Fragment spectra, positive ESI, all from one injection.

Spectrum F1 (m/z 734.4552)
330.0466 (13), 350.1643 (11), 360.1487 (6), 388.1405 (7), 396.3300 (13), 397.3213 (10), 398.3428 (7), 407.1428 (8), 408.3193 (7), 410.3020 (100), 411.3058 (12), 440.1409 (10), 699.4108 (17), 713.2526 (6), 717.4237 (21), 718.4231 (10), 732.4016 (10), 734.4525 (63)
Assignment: Losses from the precursor: NH3 to 717.4237, H2O + NH3 to 699.4108. tR 788 s.

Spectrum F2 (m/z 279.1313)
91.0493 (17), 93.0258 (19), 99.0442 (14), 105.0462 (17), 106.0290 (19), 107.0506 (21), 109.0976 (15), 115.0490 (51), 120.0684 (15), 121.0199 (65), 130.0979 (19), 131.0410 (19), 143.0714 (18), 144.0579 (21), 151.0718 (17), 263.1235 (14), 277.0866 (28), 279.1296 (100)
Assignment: Not annotated. tR 800 s.

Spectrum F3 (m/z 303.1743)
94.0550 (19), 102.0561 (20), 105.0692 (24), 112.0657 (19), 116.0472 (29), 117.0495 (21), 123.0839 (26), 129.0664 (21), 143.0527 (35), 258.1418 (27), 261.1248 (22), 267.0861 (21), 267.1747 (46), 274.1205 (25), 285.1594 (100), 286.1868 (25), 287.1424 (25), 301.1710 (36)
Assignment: Losses from the precursor: C3H6 to 261.1248. Fragments with one fitting formula: 102.0561 C4H8NO2+. tR 809 s.

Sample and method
Source: Bacteria (unidentified marine isolate)
Mass spectrometer: micrOTOF-Q II
Preparation in this study: Cultures in A1 liquid medium extracted with ethyl acetate; reverse phase C18 LC-MS on micrOTOF-Q II, electrospray positive mode.
Insecticidal activity class: C
Method: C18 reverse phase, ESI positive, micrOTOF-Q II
Extract: ethyl acetate
Material: bacterial culture extract
Medium: A1 liquid medium
Title: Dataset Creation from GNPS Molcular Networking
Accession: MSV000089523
